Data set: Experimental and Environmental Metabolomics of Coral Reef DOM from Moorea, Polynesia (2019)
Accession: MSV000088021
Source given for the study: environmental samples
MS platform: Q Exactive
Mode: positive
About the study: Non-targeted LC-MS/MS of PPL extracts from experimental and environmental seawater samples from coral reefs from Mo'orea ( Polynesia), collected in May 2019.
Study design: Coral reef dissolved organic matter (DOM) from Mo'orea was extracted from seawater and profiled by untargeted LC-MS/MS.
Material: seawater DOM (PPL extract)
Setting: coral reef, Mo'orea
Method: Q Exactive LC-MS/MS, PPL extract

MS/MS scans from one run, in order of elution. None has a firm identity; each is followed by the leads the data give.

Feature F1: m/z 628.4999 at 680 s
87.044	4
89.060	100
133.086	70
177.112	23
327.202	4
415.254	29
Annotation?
[M+NH4]+ of C32H66O10; a weak lead is CCCCCCCCCCCCCCOCCOCCOCCOCCOCCOCCOCCOCCOCCO or something close to it. Class: Organooxygen compounds. Confidence 0.65.
Fragment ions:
- 87.044 = C4H7O2+
- 89.060 = C4H9O2+
- 133.086 = C6H13O3+
- 177.112 = C8H17O4+
- 327.202 = C14H31O8+
- 415.254 = C18H39O10+
Chance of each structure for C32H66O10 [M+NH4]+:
- CCCCCCCCCCCCCCOCCOCCOCCOCCOCCOCCOCCOCCOCCO, p=0.65
- none of these, p=0.35

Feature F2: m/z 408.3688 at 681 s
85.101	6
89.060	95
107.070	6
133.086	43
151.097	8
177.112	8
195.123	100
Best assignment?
[M+NH4]+ of C22H46O5; a weak lead is 2-[2-[2-(2-tetradecoxyethoxy)ethoxy]ethoxy]ethanol, CCCCCCCCCCCCCCOCCOCCOCCOCCO or something close to it. Class: Organooxygen compounds. Confidence 0.64.
Fragment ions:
- 85.101 = C6H13+
- 107.070 = C4H11O3+
- 151.097 = C6H15O4+
- 195.123 = C8H19O5+
Chance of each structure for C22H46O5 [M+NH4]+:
- 2-[2-[2-(2-tetradecoxyethoxy)ethoxy]ethoxy]ethanol, CCCCCCCCCCCCCCOCCOCCOCCOCCO, p=0.64
- none of these, p=0.36

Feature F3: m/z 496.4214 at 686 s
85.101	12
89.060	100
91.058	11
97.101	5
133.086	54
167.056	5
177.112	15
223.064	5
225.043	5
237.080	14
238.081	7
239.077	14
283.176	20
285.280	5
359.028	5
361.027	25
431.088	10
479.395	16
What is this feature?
Tentative composition C26H58NO7+. Confidence 0.64.
Fragment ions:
- 85.101 = C6H13+
- 97.101 = C7H13+
- 167.056 = C5H11O6+
- 283.176 = C12H27O7+
- 479.395 = C26H55O7+ loss of NH3
Chance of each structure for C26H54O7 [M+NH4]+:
- 3,6,9,12,15,18-Hexaoxadotriacontan-1-ol, CCCCCCCCCCCCCCOCCOCCOCCOCCOCCOCCO, p=0.38
- none of these, p=0.62

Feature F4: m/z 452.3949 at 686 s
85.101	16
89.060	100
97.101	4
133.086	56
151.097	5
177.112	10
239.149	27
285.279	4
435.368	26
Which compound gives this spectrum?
Likely CCCCCCCCCCCCCCOCCOCCOCCOCCOCCO or a close isomer (C24H50O6, [M+NH4]+). Class: Organooxygen compounds. Confidence 0.73.
Fragment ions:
- 85.101 = C6H13+
- 97.101 = C7H13+
- 151.097 = C6H15O4+
- 239.149 = C10H23O6+
- 435.368 = C24H51O6+ loss of NH3
Chance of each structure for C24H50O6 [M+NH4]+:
- CCCCCCCCCCCCCCOCCOCCOCCOCCOCCO, p=0.73
- none of these, p=0.27

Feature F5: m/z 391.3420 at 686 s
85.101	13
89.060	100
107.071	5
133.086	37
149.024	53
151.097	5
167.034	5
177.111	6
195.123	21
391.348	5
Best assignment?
Likely 2-[2-[2-(2-tetradecoxyethoxy)ethoxy]ethoxy]ethanol, CCCCCCCCCCCCCCOCCOCCOCCOCCO or a close isomer (C22H46O5, [M+H]+). Class: Organooxygen compounds. Confidence 0.70.
Fragment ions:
- 85.101 = C6H13+
- 107.071 = C4H11O3+
- 151.097 = C6H15O4+
- 195.123 = C8H19O5+
Chance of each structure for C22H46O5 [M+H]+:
- 2-[2-[2-(2-tetradecoxyethoxy)ethoxy]ethoxy]ethanol, CCCCCCCCCCCCCCOCCOCCOCCOCCO, p=0.70
- none of these, p=0.30

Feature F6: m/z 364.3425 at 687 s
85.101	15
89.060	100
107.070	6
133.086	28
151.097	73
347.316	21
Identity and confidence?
[M+NH4]+ of C20H42O4; a weak lead is 2-[2-(2-tetradecoxyethoxy)ethoxy]ethanol, CCCCCCCCCCCCCCOCCOCCOCCO or something close to it. Class: Organooxygen compounds. Confidence 0.61.
Fragment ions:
- 85.101 = C6H13+
- 107.070 = C4H11O3+
- 151.097 = C6H15O4+
- 347.316 = C20H43O4+ loss of NH3
Chance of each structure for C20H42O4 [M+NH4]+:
- 2-[2-(2-tetradecoxyethoxy)ethoxy]ethanol, CCCCCCCCCCCCCCOCCOCCOCCO, p=0.61
- none of these, p=0.39

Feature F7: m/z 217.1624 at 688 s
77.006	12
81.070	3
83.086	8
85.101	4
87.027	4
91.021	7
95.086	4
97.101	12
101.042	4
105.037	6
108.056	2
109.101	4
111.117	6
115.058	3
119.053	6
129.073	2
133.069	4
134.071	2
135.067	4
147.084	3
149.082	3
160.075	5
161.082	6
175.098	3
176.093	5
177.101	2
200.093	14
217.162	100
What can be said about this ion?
C12H25OS+; most likely C12H24OS as [M+H]+. No structure assigned. Confidence 0.91.
Fragment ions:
- 77.006 = C2H5OS+
- 81.070 = C6H9+
- 83.086 = C6H11+
- 85.101 = C6H13+
- 87.027 = C4H7S+
- 91.021 = C3H7OS+
- 95.086 = C7H11+
- 97.101 = C7H13+
- 101.042 = C5H9S+
- 105.037 = C4H9OS+
- 109.101 = C8H13+
- 111.117 = C8H15+
- 115.058 = C6H11S+
- 119.053 = C5H11OS+ loss of C7H14
- 129.073 = C7H13S+ loss of C5H12O
- 133.069 = C6H13OS+ loss of C6H12
- 147.084 = C7H15OS+ loss of C5H10
- 217.162 = C12H25OS+ (precursor)
Chance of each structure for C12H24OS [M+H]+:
- CCCCCCCCCCCC=S=O (in silico), p=0.15
- none of these, p=0.85

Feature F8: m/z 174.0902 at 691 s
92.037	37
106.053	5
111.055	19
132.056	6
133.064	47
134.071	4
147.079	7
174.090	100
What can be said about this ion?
Precursor loses HCN to 147.079. Fragments with one fitting formula: 134.071 C7H8N3+, 132.056 C7H6N3+. No formula scored well. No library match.

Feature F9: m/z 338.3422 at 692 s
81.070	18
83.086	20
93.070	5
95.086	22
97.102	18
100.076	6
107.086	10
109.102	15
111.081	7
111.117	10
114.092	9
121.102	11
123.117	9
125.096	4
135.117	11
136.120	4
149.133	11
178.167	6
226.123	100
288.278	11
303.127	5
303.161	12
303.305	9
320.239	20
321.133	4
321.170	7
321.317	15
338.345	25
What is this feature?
The ion is C22H44NO+.

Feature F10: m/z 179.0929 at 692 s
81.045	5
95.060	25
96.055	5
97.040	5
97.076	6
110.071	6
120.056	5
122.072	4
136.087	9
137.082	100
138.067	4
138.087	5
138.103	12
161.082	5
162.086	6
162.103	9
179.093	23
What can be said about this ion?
C8H11N4O+; most likely C8H10N4O as [M+H]+. No structure assigned. Confidence 0.82.
Fragment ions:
- 81.045 = C4H5N2+ loss of C4H6N2O
- 95.060 = C5H7N2+ loss of C3H4N2O
- 96.055 = C4H6N3+ loss of C4H5NO
- 97.040 = C4H5N2O+ loss of C4H6N2
- 97.076 = C5H9N2+ loss of C3H2N2O
- 110.071 = C5H8N3+ loss of C3H3NO
- 120.056 = C6H6N3+ loss of C2H5NO
- 122.072 = C6H8N3+ loss of C2H3NO
- 136.087 = C7H10N3+ loss of HNCO
- 137.082 = C6H9N4+ loss of C2H2O
- 138.067 = C6H8N3O+ loss of C2H3N
- 161.082 = C8H9N4+ loss of H2O
- 179.093 = C8H11N4O+ (precursor)

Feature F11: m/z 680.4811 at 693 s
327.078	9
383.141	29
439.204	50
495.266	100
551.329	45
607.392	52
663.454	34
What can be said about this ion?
[M+NH4]+ of C42H63O4P, probably Tris(2,4-di-tert-butylphenyl)phosphate, CC(C)(C)c1ccc(OP(=O)(Oc2ccc(C(C)(C)C)cc2C(C)(C)C)Oc2ccc(C(C)(C)C)cc2C(C)(C)C)c(C(C)(C)C)c1. Class: Organic phosphoric acids and derivatives. Confidence 0.84.
Fragment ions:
- 327.078 = C18H16O4P+
- 383.141 = C22H24O4P+
- 439.204 = C26H32O4P+
- 495.266 = C30H40O4P+
- 551.329 = C34H48O4P+
- 607.392 = C38H56O4P+ loss of C4H11N
- 663.454 = C42H64O4P+ loss of NH3
Chance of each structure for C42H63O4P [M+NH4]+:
- Tris(2,4-di-tert-butylphenyl)phosphate, CC(C)(C)c1ccc(OP(=O)(Oc2ccc(C(C)(C)C)cc2C(C)(C)C)Oc2ccc(C(C)(C)C)cc2C(C)(C)C)c(C(C)(C)C)c1, p=0.84
- none of these, p=0.16

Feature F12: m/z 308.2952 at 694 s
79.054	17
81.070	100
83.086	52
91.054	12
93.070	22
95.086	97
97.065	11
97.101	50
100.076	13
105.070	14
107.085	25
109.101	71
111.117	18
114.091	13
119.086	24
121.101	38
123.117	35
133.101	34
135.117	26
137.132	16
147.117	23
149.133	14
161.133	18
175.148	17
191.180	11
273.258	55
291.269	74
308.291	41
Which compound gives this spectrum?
Tentatively the lipid FA 20:2 amide (C20H37NO, [M+H]+). Confidence 0.50.
Fragment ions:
- 79.054 = C6H7+
- 81.070 = C6H9+
- 83.086 = C6H11+
- 91.054 = C7H7+
- 93.070 = C7H9+
- 95.086 = C7H11+
- 97.065 = C6H9O+
- 97.101 = C7H13+
- 100.076 = C5H10NO+
- 105.070 = C8H9+
- 107.085 = C8H11+
- 109.101 = C8H13+
- 111.117 = C8H15+
- 114.091 = C6H12NO+
- 119.086 = C9H11+
- 121.101 = C9H13+
- 123.117 = C9H15+
- 133.101 = C10H13+
- 135.117 = C10H15+
- 137.132 = C10H17+
- 147.117 = C11H15+
- 149.133 = C11H17+
- 161.133 = C12H17+
- 191.180 = C14H23+
- 273.258 = C20H33+ loss of H2O + NH3
- 291.269 = C20H35O+ loss of NH3

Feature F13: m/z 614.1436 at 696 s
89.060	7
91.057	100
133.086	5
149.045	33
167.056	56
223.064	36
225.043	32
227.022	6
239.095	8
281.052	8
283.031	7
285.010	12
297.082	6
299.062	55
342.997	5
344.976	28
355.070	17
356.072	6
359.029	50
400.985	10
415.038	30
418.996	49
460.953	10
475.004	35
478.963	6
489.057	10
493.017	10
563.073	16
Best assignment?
Likely siloxane background ion. Confidence 0.95.

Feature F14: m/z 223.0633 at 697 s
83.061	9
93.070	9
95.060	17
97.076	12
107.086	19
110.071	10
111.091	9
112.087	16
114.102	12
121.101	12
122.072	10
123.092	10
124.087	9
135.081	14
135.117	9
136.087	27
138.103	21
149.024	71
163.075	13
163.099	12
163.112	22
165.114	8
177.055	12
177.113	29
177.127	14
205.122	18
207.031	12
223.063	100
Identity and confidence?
Fragments with one fitting formula: 136.087 C7H10N3+, 135.081 C9H11O+, 124.087 C6H10N3+, 123.092 C7H11N2+, 122.072 C6H8N3+, 110.071 C5H8N3+, 107.086 C8H11+, 97.076 C5H9N2+, 95.060 C5H7N2+, 93.070 C7H9+, 83.061 C4H7N2+. No formula scored well. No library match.

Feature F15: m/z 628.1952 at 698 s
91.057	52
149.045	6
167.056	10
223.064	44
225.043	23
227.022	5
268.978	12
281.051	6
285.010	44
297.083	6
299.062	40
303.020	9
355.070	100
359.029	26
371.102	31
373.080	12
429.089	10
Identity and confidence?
Likely siloxane background ion. Confidence 0.95.

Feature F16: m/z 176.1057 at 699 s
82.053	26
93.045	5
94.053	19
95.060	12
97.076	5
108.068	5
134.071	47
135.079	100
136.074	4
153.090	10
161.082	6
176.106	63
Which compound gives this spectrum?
Fragments with one fitting formula: 161.082 C8H9N4+, 134.071 C7H8N3+. No formula scored well. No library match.

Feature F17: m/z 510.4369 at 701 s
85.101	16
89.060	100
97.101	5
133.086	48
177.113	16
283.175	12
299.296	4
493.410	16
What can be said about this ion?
[M+NH4]+ of C27H56O7; a weak lead is CCCCCCCCCCCCCCCOCCOCCOCCOCCOCCOCCO or something close to it. Class: Organooxygen compounds. Confidence 0.50.
Fragment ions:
- 85.101 = C6H13+
- 97.101 = C7H13+
- 283.175 = C12H27O7+
- 493.410 = C27H57O7+ loss of NH3
Chance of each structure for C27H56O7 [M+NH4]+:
- CCCCCCCCCCCCCCCOCCOCCOCCOCCOCCOCCO, p=0.50
- none of these, p=0.50

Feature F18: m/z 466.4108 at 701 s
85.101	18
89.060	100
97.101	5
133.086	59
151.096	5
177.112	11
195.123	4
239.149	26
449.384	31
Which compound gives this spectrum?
[M+NH4]+ of C25H52O6; a weak lead is CCCCCCCCCCCCCCCOCCOCCOCCOCCOCCO or something close to it. Class: Organooxygen compounds. Confidence 0.54.
Fragment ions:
- 85.101 = C6H13+
- 97.101 = C7H13+
- 151.096 = C6H15O4+
- 195.123 = C8H19O5+
- 239.149 = C10H23O6+
- 449.384 = C25H53O6+ loss of NH3
Chance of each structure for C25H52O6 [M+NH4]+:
- CCCCCCCCCCCCCCCOCCOCCOCCOCCOCCO, p=0.54
- none of these, p=0.46

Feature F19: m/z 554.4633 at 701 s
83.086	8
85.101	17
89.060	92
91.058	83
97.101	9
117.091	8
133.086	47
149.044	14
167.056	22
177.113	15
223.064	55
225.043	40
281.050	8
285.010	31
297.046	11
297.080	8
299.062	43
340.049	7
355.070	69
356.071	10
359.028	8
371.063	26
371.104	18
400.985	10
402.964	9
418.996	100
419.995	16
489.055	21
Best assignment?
The ion is C29H64NO8+. Some main peaks are unassigned, so the spectrum may be mixed.
